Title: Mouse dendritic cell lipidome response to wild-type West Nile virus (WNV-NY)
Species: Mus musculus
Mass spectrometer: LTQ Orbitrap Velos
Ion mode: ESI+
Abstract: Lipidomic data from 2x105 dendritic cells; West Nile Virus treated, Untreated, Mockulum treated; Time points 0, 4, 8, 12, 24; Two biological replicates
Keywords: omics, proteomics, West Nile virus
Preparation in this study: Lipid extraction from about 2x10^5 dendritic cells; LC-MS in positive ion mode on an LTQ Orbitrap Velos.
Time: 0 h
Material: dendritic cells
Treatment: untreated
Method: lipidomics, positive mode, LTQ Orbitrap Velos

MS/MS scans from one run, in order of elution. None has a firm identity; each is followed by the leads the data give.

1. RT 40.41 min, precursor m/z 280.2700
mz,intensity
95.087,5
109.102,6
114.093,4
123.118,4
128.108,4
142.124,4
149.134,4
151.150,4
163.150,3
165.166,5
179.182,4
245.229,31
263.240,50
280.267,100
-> Unassigned.

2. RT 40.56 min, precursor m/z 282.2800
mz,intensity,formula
95.087,4,C7H11+
97.102,7,C7H13+
100.077,3,C5H10NO+
109.102,4,C8H13+
111.118,5,C8H15+
114.093,5,C6H12NO+
128.108,5,C7H14NO+
135.118,5,C10H15+
142.124,4,C8H16NO+
149.134,5,C11H17+
163.150,3,
247.245,21,C18H31+ (loss of H2O + NH3)
265.256,23,C18H33O+ (loss of NH3)
282.282,100,precursor
-> Tentatively the lipid FA 18:1 amide (C18H35NO, [M+H]+).

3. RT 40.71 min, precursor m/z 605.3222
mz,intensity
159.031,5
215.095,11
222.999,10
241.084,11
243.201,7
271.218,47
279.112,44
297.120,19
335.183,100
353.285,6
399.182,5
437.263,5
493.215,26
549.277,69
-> The ion is C33H51O6P2+. A better scan would help confirm this.
